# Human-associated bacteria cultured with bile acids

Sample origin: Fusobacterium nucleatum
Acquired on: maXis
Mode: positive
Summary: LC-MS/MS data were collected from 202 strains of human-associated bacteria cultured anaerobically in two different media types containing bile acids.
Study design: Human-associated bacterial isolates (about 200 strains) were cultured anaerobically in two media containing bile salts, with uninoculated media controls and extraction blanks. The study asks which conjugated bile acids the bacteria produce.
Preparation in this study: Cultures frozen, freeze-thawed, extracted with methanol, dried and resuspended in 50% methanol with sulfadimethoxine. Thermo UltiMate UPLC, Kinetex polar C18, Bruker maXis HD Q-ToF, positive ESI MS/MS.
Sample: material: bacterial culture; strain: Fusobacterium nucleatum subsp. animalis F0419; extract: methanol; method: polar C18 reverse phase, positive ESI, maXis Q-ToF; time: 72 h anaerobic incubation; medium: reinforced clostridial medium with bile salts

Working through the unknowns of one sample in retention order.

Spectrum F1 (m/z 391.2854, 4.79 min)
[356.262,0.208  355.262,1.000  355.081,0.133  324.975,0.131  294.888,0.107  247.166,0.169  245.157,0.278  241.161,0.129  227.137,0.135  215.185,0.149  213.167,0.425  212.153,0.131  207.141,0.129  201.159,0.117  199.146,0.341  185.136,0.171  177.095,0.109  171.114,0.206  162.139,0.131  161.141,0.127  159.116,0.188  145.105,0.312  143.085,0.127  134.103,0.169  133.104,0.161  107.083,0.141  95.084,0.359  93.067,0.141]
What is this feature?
The ion is C24H39O4+. Some main peaks are unassigned, so the spectrum may be mixed.

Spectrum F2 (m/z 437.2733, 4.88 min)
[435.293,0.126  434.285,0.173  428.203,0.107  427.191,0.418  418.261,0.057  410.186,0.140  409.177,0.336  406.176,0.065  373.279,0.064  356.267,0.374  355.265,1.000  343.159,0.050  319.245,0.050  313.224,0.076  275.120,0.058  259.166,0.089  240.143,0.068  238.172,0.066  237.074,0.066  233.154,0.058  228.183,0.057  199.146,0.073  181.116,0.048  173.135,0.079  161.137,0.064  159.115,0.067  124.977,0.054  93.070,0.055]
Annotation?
Ion formula probably C25H41O4S+. This scan alone may not settle the call. Some main peaks are unassigned, so the spectrum may be mixed.

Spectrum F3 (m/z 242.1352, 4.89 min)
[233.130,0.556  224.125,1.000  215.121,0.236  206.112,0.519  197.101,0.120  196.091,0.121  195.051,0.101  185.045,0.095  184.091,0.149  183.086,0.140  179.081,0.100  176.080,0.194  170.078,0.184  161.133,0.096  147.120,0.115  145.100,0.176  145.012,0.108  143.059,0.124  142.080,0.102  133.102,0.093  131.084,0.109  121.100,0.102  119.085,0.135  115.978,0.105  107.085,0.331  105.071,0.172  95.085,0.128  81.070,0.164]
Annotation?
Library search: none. Formula: undetermined. Losses from the precursor: H2O to 224.125.

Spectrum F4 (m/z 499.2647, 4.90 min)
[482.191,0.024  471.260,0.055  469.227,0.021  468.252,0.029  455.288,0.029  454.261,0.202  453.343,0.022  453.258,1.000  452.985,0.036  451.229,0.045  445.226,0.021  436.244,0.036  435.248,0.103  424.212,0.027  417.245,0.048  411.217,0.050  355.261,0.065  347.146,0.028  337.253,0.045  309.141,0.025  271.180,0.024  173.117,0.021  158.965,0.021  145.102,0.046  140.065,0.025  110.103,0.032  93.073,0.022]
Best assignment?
Ion formula probably C27H40NaO7+. This scan alone may not settle the call.
Peak assignments: 453.258 C26H38NaO5+ (CH2O2 lost); 411.217 C25H31O5+ (C2H9NaO2 lost); 355.261 C22H36NaO2+; 337.253 C24H33O+; 145.102 C11H13+

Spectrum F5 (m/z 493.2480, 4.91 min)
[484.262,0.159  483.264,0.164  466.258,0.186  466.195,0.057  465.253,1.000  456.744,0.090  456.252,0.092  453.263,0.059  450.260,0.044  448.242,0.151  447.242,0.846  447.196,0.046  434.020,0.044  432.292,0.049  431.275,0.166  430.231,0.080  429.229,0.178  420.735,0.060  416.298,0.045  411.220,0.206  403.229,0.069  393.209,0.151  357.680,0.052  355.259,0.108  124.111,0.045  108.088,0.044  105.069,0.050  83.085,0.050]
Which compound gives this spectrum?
Ion formula probably C27H33N4O5+. This scan alone may not settle the call.

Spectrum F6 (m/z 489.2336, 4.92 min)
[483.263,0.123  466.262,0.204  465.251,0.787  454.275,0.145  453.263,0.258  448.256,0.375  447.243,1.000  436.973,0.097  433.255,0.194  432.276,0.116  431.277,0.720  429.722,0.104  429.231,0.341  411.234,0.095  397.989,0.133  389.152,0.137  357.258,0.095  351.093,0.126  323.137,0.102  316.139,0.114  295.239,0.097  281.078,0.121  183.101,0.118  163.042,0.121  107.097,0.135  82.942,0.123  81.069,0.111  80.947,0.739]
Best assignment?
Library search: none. Formula: undetermined. Fragments with one fitting formula: 81.069 C6H9+.

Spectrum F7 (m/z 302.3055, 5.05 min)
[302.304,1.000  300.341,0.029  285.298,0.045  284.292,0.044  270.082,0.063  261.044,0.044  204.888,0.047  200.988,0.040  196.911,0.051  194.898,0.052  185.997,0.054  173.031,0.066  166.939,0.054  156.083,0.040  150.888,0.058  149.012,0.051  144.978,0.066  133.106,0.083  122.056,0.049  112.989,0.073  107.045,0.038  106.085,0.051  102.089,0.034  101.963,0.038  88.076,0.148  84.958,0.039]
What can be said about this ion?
The ion is C18H40NO2+.

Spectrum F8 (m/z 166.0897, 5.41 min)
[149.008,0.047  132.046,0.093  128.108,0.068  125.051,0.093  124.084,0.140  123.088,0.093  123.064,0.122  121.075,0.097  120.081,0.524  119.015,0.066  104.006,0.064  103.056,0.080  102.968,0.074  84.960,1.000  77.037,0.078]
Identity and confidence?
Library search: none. Formula: undetermined.

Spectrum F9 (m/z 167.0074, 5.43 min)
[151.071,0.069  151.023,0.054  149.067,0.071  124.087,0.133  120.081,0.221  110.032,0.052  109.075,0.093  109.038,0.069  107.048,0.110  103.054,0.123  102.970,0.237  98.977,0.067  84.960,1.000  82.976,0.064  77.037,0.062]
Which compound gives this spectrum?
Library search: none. Formula: undetermined.

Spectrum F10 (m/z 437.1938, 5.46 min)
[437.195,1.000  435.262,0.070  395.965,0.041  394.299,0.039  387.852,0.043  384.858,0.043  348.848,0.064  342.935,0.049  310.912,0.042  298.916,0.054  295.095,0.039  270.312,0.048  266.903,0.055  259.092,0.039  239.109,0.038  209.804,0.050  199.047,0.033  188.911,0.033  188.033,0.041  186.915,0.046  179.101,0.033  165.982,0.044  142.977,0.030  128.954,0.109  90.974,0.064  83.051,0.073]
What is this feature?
Ion formula probably C24H30NaO6+. This scan alone may not settle the call.

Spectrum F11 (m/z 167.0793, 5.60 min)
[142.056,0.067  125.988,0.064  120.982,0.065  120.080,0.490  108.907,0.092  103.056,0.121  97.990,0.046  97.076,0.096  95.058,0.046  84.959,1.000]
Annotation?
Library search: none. Formula: undetermined. Fragments with one fitting formula: 120.080 C8H10N+, 97.076 C5H9N2+. Possible markers: 120.080 (phenylalanine immonium).

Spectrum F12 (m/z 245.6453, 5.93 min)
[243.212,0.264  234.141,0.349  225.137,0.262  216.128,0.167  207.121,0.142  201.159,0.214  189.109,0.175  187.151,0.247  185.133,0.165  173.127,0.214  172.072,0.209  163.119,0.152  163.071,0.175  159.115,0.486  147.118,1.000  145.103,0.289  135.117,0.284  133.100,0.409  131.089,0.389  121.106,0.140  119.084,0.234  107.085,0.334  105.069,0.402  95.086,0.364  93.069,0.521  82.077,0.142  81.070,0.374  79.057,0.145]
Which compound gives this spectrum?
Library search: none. Formula: undetermined.

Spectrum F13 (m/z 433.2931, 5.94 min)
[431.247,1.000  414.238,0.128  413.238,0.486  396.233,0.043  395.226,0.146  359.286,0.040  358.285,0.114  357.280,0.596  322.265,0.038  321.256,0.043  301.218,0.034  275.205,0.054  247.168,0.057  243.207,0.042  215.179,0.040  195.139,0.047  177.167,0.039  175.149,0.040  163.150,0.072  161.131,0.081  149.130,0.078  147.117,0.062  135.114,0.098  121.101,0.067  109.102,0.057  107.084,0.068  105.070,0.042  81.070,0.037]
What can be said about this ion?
The ion is C24H42NaO5+. This ion alone may not settle the call. Some main peaks are unassigned, so the spectrum may be mixed.

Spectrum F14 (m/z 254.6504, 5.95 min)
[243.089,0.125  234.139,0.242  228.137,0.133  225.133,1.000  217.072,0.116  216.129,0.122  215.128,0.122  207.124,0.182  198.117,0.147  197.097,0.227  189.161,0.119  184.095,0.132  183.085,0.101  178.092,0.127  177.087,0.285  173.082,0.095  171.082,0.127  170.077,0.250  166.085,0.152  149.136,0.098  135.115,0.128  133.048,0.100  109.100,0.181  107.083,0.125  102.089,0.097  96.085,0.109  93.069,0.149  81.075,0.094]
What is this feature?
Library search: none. Formula: undetermined.

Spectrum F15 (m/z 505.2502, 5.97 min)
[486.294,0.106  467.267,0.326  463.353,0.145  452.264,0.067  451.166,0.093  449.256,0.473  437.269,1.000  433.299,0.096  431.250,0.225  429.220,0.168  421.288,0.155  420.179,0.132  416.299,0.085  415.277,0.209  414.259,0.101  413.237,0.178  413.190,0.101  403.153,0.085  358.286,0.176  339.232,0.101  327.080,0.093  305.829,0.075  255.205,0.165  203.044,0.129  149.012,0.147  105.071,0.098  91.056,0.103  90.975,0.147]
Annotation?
Ion formula probably C25H37N4O5S+. This scan alone may not settle the call.

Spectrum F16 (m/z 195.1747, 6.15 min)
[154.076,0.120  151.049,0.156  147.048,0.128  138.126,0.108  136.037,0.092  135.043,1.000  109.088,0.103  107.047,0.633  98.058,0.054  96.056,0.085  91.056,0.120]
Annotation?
The ion is C13H23O+. This scan alone may not settle the call. Some main peaks are unassigned, so the spectrum may be mixed.

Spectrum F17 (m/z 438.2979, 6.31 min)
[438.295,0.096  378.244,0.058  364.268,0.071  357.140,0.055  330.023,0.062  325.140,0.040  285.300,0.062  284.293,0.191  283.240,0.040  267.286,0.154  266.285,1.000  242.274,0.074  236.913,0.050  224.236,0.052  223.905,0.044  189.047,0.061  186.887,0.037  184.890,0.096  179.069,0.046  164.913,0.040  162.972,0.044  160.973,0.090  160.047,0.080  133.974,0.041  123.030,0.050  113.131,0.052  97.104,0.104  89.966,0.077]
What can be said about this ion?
A weak lead: LPE O-16:1, C21H44NO6P, [M+H]+.
Peak assignments: 438.295 precursor; 284.293 C18H38NO+; 266.285 C18H36N+; 224.236 C15H30N+

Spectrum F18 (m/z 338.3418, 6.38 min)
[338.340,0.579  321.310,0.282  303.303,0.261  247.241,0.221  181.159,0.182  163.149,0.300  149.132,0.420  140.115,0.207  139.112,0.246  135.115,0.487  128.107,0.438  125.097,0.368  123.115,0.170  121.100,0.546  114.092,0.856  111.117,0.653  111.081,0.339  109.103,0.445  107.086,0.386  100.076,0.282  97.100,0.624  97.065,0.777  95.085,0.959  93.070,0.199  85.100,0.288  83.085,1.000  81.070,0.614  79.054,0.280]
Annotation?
A weak lead: FA 22:1 amide, C22H43NO, [M+H]+.
Peak assignments: 338.340 precursor; 303.303 C22H39+ (H2O + NH3 lost); 181.159 C12H21O+; 163.149 C12H19+; 149.132 C11H17+; 139.112 C9H15O+; 128.107 C7H14NO+; 114.092 C6H12NO+; 111.117 C8H15+; 111.081 C7H11O+; 107.086 C8H11+; 100.076 C5H10NO+; 97.065 C6H9O+; 95.085 C7H11+; 93.070 C7H9+; 83.085 C6H11+; 81.070 C6H9+; 79.054 C6H7+

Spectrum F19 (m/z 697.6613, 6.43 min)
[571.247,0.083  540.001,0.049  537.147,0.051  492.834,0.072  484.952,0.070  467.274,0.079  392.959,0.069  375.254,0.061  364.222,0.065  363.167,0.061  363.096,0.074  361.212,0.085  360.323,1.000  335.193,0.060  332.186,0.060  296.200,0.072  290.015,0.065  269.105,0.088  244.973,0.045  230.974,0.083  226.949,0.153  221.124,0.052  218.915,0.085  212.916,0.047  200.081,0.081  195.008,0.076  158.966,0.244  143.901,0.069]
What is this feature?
Ion formula probably C44H86N2NaO2+. This scan alone may not settle the call.
Peak assignments: 360.323 C22H43NNaO+
